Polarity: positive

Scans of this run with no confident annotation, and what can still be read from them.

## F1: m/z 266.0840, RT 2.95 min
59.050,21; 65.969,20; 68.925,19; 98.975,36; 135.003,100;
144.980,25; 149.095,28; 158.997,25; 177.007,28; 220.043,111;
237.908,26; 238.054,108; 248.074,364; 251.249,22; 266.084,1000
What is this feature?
Precursor loses H2O to 248.074, C2H4 to 238.054, C2H6O to 220.043. Tentative formulas, best first: C13H16NO3S+ (45% of fragment height); C7H17NNaO8+ (45% of fragment height). Top candidate: [M+H]+ of C13H15NO3S. If C13H16NO3S+: fragment formulas: 248.074 C13H14NO2S+, 238.054 C11H12NO3S+, 220.043 C11H10NO2S+, 59.050 C3H7O+. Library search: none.

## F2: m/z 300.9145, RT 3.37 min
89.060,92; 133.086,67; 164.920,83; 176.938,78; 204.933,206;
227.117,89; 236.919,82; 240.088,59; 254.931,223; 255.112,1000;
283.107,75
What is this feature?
By mass alone: 89.060 C4H9O2+. No formula scored well. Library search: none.

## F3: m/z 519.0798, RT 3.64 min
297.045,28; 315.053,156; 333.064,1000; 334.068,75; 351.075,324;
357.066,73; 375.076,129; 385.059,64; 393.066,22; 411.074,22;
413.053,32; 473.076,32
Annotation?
Tentative formulas, best first: C20H23O14S+ (89% of fragment height). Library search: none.

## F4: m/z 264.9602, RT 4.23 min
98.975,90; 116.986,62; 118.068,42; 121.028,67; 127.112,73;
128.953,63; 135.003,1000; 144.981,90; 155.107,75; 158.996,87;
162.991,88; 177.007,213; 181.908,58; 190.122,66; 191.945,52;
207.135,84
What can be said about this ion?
No formula scored well. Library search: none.

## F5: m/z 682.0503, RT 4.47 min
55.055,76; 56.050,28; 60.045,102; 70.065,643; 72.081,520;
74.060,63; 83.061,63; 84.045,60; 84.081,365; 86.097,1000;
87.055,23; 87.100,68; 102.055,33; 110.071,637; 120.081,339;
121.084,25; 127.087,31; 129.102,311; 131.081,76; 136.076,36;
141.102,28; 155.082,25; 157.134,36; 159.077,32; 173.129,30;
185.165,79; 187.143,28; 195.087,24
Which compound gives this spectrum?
By mass alone: 131.081 C5H11N2O2+, 129.102 C6H13N2O+, 120.081 C8H10N+, 110.071 C5H8N3+, 86.097 C5H12N+, 84.081 C5H10N+, 84.045 C4H6NO+, 83.061 C4H7N2+, 74.060 C3H8NO+, 72.081 C4H10N+, 70.065 C4H8N+, 60.045 C2H6NO+, 55.055 C4H7+. No formula scored well. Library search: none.

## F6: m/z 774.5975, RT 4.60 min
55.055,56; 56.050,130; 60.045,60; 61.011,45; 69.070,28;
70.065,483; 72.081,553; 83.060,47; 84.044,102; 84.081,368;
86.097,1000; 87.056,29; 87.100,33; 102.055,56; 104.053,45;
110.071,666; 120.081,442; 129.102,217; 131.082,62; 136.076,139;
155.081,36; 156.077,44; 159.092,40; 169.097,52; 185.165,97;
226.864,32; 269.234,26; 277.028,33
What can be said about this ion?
By mass alone: 169.097 C8H13N2O2+, 136.076 C8H10NO+, 131.082 C5H11N2O2+, 129.102 C6H13N2O+, 120.081 C8H10N+, 110.071 C5H8N3+, 102.055 C4H8NO2+, 86.097 C5H12N+, 84.081 C5H10N+, 84.044 C4H6NO+, 72.081 C4H10N+, 70.065 C4H8N+, 60.045 C2H6NO+, 56.050 C3H6N+, 55.055 C4H7+. No formula scored well. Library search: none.

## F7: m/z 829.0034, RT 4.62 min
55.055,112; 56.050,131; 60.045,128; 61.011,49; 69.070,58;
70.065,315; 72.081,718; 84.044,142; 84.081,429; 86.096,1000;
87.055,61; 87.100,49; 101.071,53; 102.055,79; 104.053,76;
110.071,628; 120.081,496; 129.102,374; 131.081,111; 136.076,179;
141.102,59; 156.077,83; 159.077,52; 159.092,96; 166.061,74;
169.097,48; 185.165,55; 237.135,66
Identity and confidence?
By mass alone: 159.092 C10H11N2+, 159.077 C6H11N2O3+, 156.077 C6H10N3O2+, 141.102 C7H13N2O+, 136.076 C8H10NO+, 131.081 C5H11N2O2+, 129.102 C6H13N2O+, 120.081 C8H10N+, 110.071 C5H8N3+, 102.055 C4H8NO2+, 101.071 C4H9N2O+, 87.055 C3H7N2O+, 86.096 C5H12N+, 84.081 C5H10N+, 84.044 C4H6NO+, 72.081 C4H10N+, 70.065 C4H8N+, 69.070 C5H9+, 60.045 C2H6NO+, 56.050 C3H6N+, 55.055 C4H7+. No formula scored well. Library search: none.

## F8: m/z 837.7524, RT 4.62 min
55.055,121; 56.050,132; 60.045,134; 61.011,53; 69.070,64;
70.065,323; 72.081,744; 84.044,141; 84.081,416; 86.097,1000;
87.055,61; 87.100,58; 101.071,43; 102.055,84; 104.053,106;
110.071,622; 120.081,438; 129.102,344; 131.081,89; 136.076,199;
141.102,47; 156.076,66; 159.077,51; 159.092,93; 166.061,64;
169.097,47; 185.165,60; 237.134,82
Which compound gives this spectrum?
By mass alone: 159.092 C10H11N2+, 159.077 C6H11N2O3+, 156.076 C6H10N3O2+, 136.076 C8H10NO+, 131.081 C5H11N2O2+, 129.102 C6H13N2O+, 120.081 C8H10N+, 110.071 C5H8N3+, 102.055 C4H8NO2+, 87.055 C3H7N2O+, 86.097 C5H12N+, 84.081 C5H10N+, 84.044 C4H6NO+, 72.081 C4H10N+, 70.065 C4H8N+, 69.070 C5H9+, 60.045 C2H6NO+, 56.050 C3H6N+, 55.055 C4H7+. No formula scored well. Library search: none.

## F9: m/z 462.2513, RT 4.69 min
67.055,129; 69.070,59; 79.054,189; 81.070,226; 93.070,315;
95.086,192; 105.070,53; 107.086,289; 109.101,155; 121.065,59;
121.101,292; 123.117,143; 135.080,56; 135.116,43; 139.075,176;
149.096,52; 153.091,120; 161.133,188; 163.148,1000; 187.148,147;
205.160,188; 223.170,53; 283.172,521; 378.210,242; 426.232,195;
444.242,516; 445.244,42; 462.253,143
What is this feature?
Precursor loses H2O to 444.242. Tentative formulas, best first: C22H40NO7S+ (96% of fragment height). Top candidate: [M+H]+ of C22H39NO7S. If C22H40NO7S+: main product ions: 444.242 C22H38NO6S+, 426.232 C22H36NO5S+, 378.210 C21H32NO3S+, 283.172 C16H27O2S+, 187.148 C14H19+, 163.148 C12H19+, 161.133 C12H17+, 153.091 C9H13O2+, 149.096 C10H13O+, 139.075 C8H11O2+, 135.116 C10H15+, 135.080 C9H11O+, 123.117 C9H15+, 121.101 C9H13+, 121.065 C8H9O+, 109.101 C8H13+, 107.086 C8H11+, 105.070 C8H9+, 95.086 C7H11+, 93.070 C7H9+, 81.070 C6H9+, 79.054 C6H7+, 69.070 C5H9+, 67.055 C5H7+. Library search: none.

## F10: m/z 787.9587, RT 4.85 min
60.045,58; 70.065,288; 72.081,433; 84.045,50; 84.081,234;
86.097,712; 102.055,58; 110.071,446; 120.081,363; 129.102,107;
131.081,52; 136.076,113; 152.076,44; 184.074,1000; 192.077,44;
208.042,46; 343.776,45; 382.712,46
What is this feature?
By mass alone: 136.076 C8H10NO+, 131.081 C5H11N2O2+, 129.102 C6H13N2O+, 120.081 C8H10N+, 110.071 C5H8N3+, 102.055 C4H8NO2+, 86.097 C5H12N+, 84.081 C5H10N+, 84.045 C4H6NO+, 72.081 C4H10N+, 70.065 C4H8N+, 60.045 C2H6NO+. No formula scored well. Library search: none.

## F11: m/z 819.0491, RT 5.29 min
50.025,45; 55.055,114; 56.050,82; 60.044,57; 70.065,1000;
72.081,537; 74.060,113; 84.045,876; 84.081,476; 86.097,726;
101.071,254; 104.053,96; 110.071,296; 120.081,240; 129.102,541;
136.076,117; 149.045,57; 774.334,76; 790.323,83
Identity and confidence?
By mass alone: 136.076 C8H10NO+, 129.102 C6H13N2O+, 120.081 C8H10N+, 110.071 C5H8N3+, 101.071 C4H9N2O+, 86.097 C5H12N+, 84.081 C5H10N+, 84.045 C4H6NO+, 74.060 C3H8NO+, 72.081 C4H10N+, 70.065 C4H8N+, 60.044 C2H6NO+, 56.050 C3H6N+, 55.055 C4H7+. No formula scored well. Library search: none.

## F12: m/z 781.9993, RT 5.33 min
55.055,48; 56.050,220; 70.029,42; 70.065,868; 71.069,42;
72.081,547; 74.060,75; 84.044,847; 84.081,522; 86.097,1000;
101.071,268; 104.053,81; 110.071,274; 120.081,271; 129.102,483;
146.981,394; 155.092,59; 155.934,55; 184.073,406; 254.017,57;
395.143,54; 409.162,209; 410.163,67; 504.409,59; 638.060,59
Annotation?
By mass alone: 155.092 C6H11N4O+, 129.102 C6H13N2O+, 120.081 C8H10N+, 110.071 C5H8N3+, 101.071 C4H9N2O+, 86.097 C5H12N+, 84.081 C5H10N+, 84.044 C4H6NO+, 74.060 C3H8NO+, 72.081 C4H10N+, 70.065 C4H8N+, 56.050 C3H6N+. No formula scored well. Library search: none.

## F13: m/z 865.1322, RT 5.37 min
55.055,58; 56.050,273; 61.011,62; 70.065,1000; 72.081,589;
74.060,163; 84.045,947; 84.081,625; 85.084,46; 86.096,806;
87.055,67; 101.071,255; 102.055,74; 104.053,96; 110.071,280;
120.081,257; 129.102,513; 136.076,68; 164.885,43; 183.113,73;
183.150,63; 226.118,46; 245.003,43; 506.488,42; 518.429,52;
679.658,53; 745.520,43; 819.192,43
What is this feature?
By mass alone: 136.076 C8H10NO+, 129.102 C6H13N2O+, 120.081 C8H10N+, 110.071 C5H8N3+, 102.055 C4H8NO2+, 101.071 C4H9N2O+, 87.055 C3H7N2O+, 86.096 C5H12N+, 84.081 C5H10N+, 84.045 C4H6NO+, 74.060 C3H8NO+, 72.081 C4H10N+, 70.065 C4H8N+, 56.050 C3H6N+, 55.055 C4H7+. No formula scored well. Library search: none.

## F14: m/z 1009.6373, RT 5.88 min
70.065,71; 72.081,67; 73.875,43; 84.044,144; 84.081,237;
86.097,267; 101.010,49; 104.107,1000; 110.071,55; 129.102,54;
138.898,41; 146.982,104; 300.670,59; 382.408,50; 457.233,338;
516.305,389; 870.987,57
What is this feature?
By mass alone: 129.102 C6H13N2O+, 110.071 C5H8N3+, 104.107 C5H14NO+, 86.097 C5H12N+, 84.081 C5H10N+, 84.044 C4H6NO+, 72.081 C4H10N+, 70.065 C4H8N+. No formula scored well. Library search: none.

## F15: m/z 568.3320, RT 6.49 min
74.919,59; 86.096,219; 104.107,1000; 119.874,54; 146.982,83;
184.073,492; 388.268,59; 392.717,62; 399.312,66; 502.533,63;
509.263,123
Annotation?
By mass alone: 104.107 C5H14NO+, 86.096 C5H12N+. No formula scored well. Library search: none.

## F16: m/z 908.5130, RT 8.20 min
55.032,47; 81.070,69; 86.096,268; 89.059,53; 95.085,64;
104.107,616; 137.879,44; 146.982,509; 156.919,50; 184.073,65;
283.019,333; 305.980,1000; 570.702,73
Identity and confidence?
By mass alone: 104.107 C5H14NO+, 95.085 C7H11+, 86.096 C5H12N+, 81.070 C6H9+. No formula scored well. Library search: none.
